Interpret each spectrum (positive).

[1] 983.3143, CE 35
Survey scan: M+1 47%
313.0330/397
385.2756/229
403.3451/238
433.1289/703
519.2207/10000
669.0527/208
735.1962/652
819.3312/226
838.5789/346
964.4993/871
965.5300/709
Tentative composition C46H56NaO22+. Estimated probability 0.54. It comes off at 3580 s.
Fragment ions: 433.1289 C25H21O7+

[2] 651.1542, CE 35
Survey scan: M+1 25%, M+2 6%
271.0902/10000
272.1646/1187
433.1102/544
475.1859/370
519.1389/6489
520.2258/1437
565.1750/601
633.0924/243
Ion formula C29H31O17+; adduct and structure open. This scan alone may not settle the call. Much of the strong signal is not assigned to this ion. It comes off at 3653 s.

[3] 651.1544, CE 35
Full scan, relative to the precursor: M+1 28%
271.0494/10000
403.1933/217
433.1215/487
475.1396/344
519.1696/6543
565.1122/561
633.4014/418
Ion formula C29H31O17+; adduct and structure open. This scan alone may not settle the call. Much of the strong signal is not assigned to this ion. It comes off at 3687 s.

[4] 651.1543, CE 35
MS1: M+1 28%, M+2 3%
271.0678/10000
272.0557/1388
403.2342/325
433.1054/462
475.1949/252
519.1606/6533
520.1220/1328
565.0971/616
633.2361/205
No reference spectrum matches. Tentative formulas, best first: C23H32N4O16P+ (93% of fragment height). It comes off at 3577 s.

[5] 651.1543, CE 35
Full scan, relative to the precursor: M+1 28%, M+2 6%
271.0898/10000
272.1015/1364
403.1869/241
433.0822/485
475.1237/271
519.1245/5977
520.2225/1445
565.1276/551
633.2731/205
Ion formula C29H31O17+; adduct and structure open. This scan alone may not settle the call. Much of the strong signal is not assigned to this ion. It comes off at 3650 s.

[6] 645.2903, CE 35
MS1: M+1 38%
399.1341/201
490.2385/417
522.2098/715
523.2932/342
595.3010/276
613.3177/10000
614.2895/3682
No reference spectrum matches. Tentative formulas, best first: C36H42FN4O4S+ (92% of fragment height). It comes off at 3596 s.

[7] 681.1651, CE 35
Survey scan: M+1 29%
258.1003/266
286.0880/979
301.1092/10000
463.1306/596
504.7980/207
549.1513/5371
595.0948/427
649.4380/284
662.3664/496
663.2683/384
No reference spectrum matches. Tentative formulas, best first: C24H34N4O17P+ (72% of fragment height). It comes off at 3591 s.

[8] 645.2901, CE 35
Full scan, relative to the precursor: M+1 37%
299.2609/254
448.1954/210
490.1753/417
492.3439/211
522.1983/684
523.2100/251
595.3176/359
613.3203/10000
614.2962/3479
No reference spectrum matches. No confident formula. It comes off at 3594 s.

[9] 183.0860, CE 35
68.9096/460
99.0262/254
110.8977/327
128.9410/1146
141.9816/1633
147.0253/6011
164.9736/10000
Tentative composition C6H15O6+. This scan alone may not settle the call. Much of the strong signal is not assigned to this ion. It comes off at 3589 s.

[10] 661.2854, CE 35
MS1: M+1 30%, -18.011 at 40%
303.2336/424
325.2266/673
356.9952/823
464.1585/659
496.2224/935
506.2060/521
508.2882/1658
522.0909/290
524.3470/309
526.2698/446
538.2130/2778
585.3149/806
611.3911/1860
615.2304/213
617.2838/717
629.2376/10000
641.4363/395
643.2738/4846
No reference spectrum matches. No confident formula. Neutral losses: H2O to 643.2738. It comes off at 3593 s.

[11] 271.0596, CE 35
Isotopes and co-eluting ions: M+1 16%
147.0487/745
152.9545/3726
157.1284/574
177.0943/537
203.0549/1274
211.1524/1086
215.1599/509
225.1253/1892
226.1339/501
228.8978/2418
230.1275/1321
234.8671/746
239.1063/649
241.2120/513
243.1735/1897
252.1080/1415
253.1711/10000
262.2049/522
Tentative composition C15H11O5+. Much of the strong signal is not assigned to this ion. It comes off at 3658 s.

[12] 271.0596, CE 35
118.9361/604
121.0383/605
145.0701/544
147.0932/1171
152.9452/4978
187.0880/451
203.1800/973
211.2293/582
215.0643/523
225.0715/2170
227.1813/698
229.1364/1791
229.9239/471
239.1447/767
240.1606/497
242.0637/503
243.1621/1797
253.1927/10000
Tentative composition C15H11O5+. This scan alone may not settle the call. Much of the strong signal is not assigned to this ion. It comes off at 3662 s.

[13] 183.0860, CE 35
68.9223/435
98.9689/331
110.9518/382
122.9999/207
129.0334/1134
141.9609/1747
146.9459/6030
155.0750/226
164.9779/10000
Tentative composition C6H15O6+. This scan alone may not settle the call. Much of the strong signal is not assigned to this ion. The spectrum may be mixed. It comes off at 3566 s.

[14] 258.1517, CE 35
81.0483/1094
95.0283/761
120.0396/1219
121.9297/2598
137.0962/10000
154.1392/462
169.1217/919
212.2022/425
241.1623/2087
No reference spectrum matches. Tentative formulas, best first: C13H24NO2S+ (32% of fragment height). Fragments with one fitting formula: 137.0962 C9H13O+. It comes off at 3574 s.

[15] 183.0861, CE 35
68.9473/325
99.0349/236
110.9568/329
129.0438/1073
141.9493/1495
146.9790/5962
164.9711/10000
Tentative composition C6H15O6+. This scan alone may not settle the call. Much of the strong signal is not assigned to this ion. The spectrum may be mixed. It comes off at 3615 s.

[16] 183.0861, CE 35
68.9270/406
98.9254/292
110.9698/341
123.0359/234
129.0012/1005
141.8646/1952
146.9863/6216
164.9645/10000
Tentative composition C6H15O6+. Much of the strong signal is not assigned to this ion. It comes off at 3586 s.

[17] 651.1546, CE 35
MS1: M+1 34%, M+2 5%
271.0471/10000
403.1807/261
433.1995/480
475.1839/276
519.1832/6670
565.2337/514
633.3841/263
Ion formula C29H31O17+; adduct and structure open. This scan alone may not settle the call. It comes off at 3661 s.

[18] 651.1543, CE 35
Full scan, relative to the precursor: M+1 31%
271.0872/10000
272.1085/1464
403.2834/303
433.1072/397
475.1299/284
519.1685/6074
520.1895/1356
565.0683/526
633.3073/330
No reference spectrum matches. Tentative formulas, best first: C23H32N4O16P+ (83% of fragment height). It comes off at 3677 s.

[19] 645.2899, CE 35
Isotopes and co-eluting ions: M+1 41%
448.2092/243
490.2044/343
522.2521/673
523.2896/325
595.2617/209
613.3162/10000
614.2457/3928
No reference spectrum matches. Tentative formulas, best first: C36H42FN4O4S+ (93% of fragment height). It comes off at 3593 s.

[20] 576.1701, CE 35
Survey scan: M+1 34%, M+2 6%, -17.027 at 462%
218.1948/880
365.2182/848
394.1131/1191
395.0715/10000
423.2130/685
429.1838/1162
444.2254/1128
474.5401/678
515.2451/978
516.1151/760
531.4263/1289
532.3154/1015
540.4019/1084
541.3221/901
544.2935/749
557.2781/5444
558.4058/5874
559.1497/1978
Tentative composition C27H30NO13+. Much of the strong signal is not assigned to this ion. It comes off at 3565 s.

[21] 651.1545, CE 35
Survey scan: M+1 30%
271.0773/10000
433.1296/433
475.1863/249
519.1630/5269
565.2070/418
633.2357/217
Ion formula C29H31O17+; adduct and structure open. This scan alone may not settle the call. It comes off at 3689 s.

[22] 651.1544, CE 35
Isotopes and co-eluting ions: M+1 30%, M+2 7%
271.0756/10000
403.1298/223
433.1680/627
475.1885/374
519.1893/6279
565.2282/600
Ion formula C29H31O17+; adduct and structure open. This scan alone may not settle the call. Estimated probability 0.98. It comes off at 3640 s.
Fragment ions: 271.0756 C19H11O2+

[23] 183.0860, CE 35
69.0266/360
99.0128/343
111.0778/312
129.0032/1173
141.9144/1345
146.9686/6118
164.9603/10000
Tentative composition C6H15O6+. This scan alone may not settle the call. Much of the strong signal is not assigned to this ion. The spectrum may be mixed. It comes off at 3616 s.

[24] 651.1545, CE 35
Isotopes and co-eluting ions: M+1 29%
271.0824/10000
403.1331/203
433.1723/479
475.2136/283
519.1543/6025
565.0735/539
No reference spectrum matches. Tentative formulas, best first: C21H37N2O17P2+ (95% of fragment height). It comes off at 3588 s.

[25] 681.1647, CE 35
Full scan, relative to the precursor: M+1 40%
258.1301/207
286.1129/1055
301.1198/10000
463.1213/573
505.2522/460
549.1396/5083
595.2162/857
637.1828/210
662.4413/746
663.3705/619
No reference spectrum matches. Tentative formulas, best first: C34H35O11P2+ (63% of fragment height). It comes off at 3664 s.

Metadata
Listed for the study as a whole: Petroselinum crispum, blank sample
MS platform: LTQ-FT (Thermo Fisher Scientific)
This injection: tissue: shoot; organism: Petroselinum crispum; treatment: cultivation shelf grown; cultivar: Paramount
Dataset: LC-MS analysis of parsley
Accession: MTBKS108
